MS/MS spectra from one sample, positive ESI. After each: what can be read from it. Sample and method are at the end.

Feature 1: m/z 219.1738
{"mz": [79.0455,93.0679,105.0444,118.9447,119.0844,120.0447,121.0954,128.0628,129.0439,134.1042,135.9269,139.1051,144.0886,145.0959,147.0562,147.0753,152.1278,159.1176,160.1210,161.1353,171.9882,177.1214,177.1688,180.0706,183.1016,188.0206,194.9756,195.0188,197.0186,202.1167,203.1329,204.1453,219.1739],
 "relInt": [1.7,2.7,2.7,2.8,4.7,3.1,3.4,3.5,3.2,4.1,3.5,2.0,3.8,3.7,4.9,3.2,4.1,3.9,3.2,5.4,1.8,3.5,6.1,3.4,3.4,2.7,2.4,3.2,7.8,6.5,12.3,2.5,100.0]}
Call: Ion formula probably C15H23O+. A better scan would help confirm this. Observed at 245 s.

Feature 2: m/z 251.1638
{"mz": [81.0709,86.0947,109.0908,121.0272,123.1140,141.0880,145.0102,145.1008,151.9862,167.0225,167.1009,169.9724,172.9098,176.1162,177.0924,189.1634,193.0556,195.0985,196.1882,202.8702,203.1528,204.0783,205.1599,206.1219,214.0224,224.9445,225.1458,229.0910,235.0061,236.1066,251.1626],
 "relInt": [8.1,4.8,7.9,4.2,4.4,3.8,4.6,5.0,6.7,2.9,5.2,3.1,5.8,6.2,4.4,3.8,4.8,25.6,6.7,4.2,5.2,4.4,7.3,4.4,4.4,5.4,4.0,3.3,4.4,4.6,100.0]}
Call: Precursor loses C4H8 to 195.0985. Low-mass fragments fit 145.1008 C11H13+, 86.0947 C5H12N+, 81.0709 C6H9+. Observed at 247 s.

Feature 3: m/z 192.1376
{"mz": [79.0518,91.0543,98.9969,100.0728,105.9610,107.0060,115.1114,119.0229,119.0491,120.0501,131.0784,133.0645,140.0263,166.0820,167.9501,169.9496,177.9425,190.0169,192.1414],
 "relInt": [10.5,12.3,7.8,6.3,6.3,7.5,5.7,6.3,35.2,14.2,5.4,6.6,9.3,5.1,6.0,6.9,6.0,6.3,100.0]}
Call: Precursor loses C3H9N to 133.0645. Low-mass fragments fit 91.0543 C7H7+. Observed at 198 s.

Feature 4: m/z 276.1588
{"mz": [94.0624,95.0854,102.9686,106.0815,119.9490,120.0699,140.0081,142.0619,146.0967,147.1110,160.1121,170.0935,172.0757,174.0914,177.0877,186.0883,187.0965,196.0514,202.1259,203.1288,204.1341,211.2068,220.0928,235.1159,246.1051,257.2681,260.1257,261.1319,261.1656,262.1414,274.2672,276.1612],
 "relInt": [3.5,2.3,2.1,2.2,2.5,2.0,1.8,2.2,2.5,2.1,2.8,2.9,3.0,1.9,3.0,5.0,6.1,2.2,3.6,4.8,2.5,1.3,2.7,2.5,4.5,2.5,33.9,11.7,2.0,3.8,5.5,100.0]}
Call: Candidate ion formulas, none certain: C16H22NO3+, score 0.67. The first would be C16H21NO3 as [M+H]+. If C16H22NO3+: fragments: 262.1414 C15H20NO3+, 260.1257 C15H18NO3+, 174.0914 C11H12NO+, 172.0757 C11H10NO+, 160.1121 C11H14N+, 146.0967 C10H12N+, 95.0854 C7H11+. Observed at 270 s.

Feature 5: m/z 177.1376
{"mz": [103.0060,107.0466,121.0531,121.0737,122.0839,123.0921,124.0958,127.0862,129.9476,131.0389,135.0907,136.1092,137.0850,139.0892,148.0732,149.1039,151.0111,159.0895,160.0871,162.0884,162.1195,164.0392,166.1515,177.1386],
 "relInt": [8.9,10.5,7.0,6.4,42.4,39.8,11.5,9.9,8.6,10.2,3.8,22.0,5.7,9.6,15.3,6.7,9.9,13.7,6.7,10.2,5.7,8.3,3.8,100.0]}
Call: The ion is C11H17N2+. A better scan would help confirm this. Observed at 82 s.

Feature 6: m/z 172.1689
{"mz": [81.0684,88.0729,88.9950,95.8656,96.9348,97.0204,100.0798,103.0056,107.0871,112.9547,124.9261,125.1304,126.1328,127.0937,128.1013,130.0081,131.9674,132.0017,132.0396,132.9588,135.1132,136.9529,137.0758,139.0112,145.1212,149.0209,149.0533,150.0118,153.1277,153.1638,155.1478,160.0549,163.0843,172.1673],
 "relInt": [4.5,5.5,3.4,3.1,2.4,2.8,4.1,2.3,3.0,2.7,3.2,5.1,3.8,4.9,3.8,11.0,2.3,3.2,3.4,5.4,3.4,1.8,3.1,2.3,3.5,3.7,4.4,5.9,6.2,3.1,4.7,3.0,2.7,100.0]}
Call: Ion formula probably C10H22NO+. A better scan would help confirm this. Observed at 221 s.

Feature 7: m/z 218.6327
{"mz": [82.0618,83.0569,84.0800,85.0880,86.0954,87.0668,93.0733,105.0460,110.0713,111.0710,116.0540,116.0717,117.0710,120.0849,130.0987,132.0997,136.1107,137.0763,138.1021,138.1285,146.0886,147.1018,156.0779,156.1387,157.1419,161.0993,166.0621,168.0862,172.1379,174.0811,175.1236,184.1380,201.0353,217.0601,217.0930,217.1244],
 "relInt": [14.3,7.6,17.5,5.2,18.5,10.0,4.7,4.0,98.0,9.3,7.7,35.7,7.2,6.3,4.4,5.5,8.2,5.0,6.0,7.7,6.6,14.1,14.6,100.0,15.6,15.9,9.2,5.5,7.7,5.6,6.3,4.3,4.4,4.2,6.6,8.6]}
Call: Unassigned. Observed at 42 s.

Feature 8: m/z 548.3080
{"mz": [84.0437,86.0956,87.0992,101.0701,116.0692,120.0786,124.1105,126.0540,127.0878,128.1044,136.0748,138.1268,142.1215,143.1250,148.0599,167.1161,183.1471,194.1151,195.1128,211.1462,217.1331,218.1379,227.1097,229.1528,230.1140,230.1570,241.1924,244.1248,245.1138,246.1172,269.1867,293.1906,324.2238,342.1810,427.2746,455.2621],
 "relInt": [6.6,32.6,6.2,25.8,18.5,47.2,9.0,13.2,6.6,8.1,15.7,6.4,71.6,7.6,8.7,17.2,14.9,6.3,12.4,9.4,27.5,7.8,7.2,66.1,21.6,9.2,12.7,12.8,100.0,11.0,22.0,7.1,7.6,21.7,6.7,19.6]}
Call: Ion formula probably C27H42N5O7+. This ion alone may not settle the call. (p = 0.72). Observed at 168 s.
Peak assignments: 84.0437: C4H6NO+; 86.0956: C5H12N+; 101.0701: C4H9N2O+; 116.0692: C5H10NO2+; 120.0786: C8H10N+; 124.1105: C8H14N+; 126.0540: C6H8NO2+; 136.0748: C8H10NO+; 138.1268: C9H16N+; 142.1215: C8H16NO+; 167.1161: C9H15N2O+; 183.1471: C10H19N2O+; 195.1128: C10H15N2O2+; 211.1462: C16H19+; 217.1331: C13H17N2O+; 229.1528: C11H21N2O3+; 241.1924: C18H25+; 244.1248: C5H18N5O6+; 293.1906: C21H25O+; 427.2746: C22H39N2O6+ (loss of C5H3N3O); 455.2621: C25H35N4O4+ (loss of C2H7NO3)

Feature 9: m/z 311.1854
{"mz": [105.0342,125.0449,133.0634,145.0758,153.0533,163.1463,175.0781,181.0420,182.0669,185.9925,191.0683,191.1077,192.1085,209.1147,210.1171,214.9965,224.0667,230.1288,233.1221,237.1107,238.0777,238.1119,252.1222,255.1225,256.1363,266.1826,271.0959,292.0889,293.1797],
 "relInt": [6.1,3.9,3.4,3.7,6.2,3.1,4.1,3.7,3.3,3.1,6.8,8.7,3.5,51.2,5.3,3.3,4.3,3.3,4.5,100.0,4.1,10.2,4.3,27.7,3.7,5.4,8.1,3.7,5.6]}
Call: Likely formula C17H26O5 ([M+H]+, ion C17H27O5+). (p = 0.77). Observed at 223 s.
Peak assignments: 105.0342: C7H5O+; 153.0533: C8H9O3+ (loss of C9H18O2); 209.1147: C12H17O3+ (loss of C5H10O2); 237.1107: C13H17O4+ (loss of C4H10O); 255.1225: C13H19O5+ (loss of C4H8)

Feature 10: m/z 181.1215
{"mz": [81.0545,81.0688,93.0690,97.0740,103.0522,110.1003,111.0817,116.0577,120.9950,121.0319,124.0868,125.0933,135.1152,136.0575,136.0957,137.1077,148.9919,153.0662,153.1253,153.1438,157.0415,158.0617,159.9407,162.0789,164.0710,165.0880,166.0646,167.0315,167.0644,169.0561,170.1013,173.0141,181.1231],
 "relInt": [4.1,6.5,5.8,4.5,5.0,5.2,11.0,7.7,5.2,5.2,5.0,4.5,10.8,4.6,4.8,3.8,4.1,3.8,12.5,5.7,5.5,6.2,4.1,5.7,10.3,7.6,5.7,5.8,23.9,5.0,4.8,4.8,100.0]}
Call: The ion is C11H17O2+. A better scan would help confirm this. Observed at 228 s.

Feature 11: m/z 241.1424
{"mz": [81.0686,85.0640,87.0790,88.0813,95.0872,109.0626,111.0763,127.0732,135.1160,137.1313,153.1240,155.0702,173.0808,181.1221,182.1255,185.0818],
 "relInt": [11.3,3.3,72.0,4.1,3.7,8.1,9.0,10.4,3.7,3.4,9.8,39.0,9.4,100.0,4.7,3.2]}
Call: Ion formula probably C13H21O4+. A better scan would help confirm this. (p = 0.73). Observed at 227 s.
Peak assignments: 81.0686: C6H9+ (loss of C7H12O4); 87.0790: C5H11O+ (loss of C8H10O3); 109.0626: C7H9O+ (loss of C6H12O3); 127.0732: C7H11O2+ (loss of C6H10O2); 155.0702: C8H11O3+ (loss of C5H10O); 173.0808: C8H13O4+ (loss of C5H8); 181.1221: C11H17O2+ (loss of C2H4O2)

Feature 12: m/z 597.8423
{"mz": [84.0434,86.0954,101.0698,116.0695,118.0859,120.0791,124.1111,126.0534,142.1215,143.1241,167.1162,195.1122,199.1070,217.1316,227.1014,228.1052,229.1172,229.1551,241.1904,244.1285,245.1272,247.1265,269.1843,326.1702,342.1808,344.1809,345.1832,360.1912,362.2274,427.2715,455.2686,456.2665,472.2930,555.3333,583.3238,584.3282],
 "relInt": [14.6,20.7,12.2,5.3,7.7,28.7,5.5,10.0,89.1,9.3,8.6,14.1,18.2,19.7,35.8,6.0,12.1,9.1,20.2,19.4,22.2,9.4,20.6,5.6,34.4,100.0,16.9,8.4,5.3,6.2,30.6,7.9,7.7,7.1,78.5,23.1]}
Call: Low-mass fragments fit 118.0859 C5H12NO2+, 116.0695 C5H10NO2+, 101.0698 C4H9N2O+, 86.0954 C5H12N+. Observed at 172 s.

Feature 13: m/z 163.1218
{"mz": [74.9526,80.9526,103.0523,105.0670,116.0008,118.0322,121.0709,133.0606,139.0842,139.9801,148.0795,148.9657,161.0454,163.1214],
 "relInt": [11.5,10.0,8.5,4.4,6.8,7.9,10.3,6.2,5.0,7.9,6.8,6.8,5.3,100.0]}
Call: Ion formula probably C10H15N2+. A better scan would help confirm this. Observed at 107 s.

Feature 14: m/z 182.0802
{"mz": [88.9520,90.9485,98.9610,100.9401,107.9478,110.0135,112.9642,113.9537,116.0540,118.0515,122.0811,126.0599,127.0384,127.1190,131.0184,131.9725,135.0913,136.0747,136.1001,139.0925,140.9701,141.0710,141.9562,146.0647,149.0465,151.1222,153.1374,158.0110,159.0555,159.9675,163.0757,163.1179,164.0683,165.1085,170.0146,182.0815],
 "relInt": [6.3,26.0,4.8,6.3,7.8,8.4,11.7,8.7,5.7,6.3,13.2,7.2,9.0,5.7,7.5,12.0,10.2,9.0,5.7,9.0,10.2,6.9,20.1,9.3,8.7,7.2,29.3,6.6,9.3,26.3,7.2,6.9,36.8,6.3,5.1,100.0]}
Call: Precursor loses H2O to 164.0683, CH2O2 to 136.0747. Observed at 74 s.

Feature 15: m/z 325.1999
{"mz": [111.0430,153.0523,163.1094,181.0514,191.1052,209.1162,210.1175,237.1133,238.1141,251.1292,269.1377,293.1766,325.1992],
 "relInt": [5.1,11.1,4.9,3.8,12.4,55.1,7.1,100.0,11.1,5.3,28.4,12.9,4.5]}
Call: Likely formula C18H28O5 ([M+H]+, ion C18H29O5+). (p = 0.81). Observed at 266 s.
Peak assignments: 111.0430: C6H7O2+; 153.0523: C8H9O3+ (loss of C10H20O2); 163.1094: C11H15O+ (loss of C7H14O4); 191.1052: C12H15O2+ (loss of C6H14O3); 209.1162: C12H17O3+ (loss of C6H12O2); 237.1133: C13H17O4+ (loss of C5H12O); 269.1377: C14H21O5+ (loss of C4H8); 325.1992: C18H29O5+ (precursor)

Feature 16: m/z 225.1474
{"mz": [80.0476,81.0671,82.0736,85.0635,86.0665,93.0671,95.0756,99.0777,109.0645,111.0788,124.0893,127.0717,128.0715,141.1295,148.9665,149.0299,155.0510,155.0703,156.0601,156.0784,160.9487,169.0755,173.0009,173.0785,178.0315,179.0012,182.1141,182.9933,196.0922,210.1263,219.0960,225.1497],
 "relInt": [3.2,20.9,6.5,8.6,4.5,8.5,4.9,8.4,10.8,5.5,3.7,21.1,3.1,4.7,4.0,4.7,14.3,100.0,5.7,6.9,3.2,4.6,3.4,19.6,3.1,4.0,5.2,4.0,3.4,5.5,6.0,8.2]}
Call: Likely formula C13H20O3 ([M+H]+, ion C13H21O3+). A better scan would help confirm this. (p = 0.76). Observed at 257 s.
Peak assignments: 85.0635: C5H9O+ (loss of C8H12O2); 109.0645: C7H9O+ (loss of C6H12O2); 111.0788: C7H11O+ (loss of C6H10O2); 155.0703: C8H11O3+ (loss of C5H10); 225.1497: C13H21O3+ (precursor)

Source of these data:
Species named by the depositors: Escherichia coli
Instrument: maXis 4G
Medium: tryptic soy broth
Extract: solid-phase extraction, methanol eluate
Material: culture supernatant
Dataset: AMG Bloom Attack
Keywords: bacteria, cultures, bloom
